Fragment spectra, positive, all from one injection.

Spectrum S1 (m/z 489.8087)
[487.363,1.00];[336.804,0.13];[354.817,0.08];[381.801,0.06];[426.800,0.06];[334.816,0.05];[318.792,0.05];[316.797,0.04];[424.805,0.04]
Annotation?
Reads as inorganic or metal-containing ion. Estimated probability 0.80. Eluted at 11.1 min.

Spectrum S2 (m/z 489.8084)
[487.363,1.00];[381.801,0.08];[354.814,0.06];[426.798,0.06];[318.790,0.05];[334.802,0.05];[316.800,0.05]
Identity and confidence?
Reads as inorganic or metal-containing ion. Estimated probability 0.80. Eluted at 11.2 min.

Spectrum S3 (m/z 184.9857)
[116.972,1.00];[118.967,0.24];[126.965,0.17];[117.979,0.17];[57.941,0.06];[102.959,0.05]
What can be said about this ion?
Reads as inorganic or metal-containing ion. Estimated probability 0.80. Eluted at 11.3 min.

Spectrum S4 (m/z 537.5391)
[282.280,1.00] [C18H36NO+];[381.801,0.25];[426.798,0.25];[299.306,0.24] [C18H39N2O+];[336.801,0.19];[283.283,0.18];[281.296,0.12] [C18H37N2+];[535.323,0.11];[318.793,0.10];[363.788,0.09];[489.806,0.09];[408.791,0.08];[354.815,0.08];[444.813,0.07];[453.788,0.07];[471.799,0.07];[337.804,0.06];[397.800,0.05];[309.814,0.05];[537.541,0.05] [C34H69N2O2+ precursor];[415.806,0.04];[399.812,0.04]
What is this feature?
[M+H]+ of C34H68N2O2; a weak lead is N-[2-(hexadecanoylamino)ethyl]hexadecanamide, CCCCCCCCCCCCCCCC(=O)NCCNC(=O)CCCCCCCCCCCCCCC or something close to it. Class: Fatty Acyls. Estimated probability 0.65. Eluted at 11.3 min.
Candidates for C34H68N2O2 [M+H]+, with the chance of each: N-[2-(hexadecanoylamino)ethyl]hexadecanamide, CCCCCCCCCCCCCCCC(=O)NCCNC(=O)CCCCCCCCCCCCCCC, p=65%; other, p=35%

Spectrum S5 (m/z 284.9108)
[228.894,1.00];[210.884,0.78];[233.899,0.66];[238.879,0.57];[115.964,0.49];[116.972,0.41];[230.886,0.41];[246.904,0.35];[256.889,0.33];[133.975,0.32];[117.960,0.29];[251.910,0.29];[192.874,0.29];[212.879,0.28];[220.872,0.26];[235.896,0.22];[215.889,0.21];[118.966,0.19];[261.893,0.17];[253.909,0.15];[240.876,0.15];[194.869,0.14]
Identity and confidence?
Reads as inorganic or metal-containing ion. Estimated probability 0.80. Eluted at 11.3 min.

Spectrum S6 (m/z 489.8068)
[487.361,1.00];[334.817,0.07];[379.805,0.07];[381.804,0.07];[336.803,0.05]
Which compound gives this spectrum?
Reads as inorganic or metal-containing ion. This scan alone may not settle the call. Estimated probability 0.78. Eluted at 11.7 min.

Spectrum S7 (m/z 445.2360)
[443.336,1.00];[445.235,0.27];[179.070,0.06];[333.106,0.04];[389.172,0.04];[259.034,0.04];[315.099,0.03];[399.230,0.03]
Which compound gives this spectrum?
Ion formula probably C20H39NaO7P+. Much of the strong signal is not assigned to this ion. Eluted at 11.7 min.

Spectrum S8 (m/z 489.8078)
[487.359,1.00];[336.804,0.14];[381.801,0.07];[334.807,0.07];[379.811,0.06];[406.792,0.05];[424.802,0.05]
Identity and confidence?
Reads as inorganic or metal-containing ion. Estimated probability 0.80. Eluted at 11.7 min.

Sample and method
Species: Homo sapiens
Acquired on: maXis
Preparation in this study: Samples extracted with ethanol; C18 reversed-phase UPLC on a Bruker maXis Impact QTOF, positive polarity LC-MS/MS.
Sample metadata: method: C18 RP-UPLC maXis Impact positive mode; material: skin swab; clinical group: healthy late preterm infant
